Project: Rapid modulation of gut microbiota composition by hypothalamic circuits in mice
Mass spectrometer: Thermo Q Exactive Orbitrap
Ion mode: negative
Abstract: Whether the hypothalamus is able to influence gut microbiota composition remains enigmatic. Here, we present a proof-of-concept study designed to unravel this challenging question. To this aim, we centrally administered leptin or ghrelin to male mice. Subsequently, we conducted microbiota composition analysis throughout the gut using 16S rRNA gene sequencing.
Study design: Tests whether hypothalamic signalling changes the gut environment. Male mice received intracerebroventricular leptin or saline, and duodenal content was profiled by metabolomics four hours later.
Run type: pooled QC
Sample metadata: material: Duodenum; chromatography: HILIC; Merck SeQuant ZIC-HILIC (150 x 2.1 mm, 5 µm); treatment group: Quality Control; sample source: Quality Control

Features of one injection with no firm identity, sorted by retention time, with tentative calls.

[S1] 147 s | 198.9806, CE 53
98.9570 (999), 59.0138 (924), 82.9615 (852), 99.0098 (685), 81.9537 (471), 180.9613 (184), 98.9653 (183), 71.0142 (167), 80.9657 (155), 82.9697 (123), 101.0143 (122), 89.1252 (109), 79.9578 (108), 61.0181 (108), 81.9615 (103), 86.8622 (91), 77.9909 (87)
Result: Formula: undetermined. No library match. The spectrum may be mixed.

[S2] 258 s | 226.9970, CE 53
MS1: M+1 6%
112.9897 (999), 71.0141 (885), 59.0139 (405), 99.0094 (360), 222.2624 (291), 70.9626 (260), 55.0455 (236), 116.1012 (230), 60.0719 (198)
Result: Formula: undetermined. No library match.

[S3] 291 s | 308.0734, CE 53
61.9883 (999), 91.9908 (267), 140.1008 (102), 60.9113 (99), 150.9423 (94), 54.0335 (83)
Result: Formula candidates: C9H14N3O9- 0.20. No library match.
